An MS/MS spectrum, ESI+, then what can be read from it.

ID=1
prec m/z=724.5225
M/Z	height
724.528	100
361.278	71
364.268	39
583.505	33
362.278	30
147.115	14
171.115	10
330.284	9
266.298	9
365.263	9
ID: Best ion formula, uncertain: C41H75NO7P+. A better scan would help confirm this. (p = 0.74). Elutes at 14.4 min.
Peaks:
- 330.284 C22H36NO+
- 361.278 C23H37O3+
- 724.528 precursor

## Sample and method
Organism or sample type: Mus musculus
MS platform: maXis
Preparation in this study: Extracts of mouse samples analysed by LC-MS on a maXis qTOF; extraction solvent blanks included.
Sample: genotype: Cd8a knockout; model: MUP-uPA
Study: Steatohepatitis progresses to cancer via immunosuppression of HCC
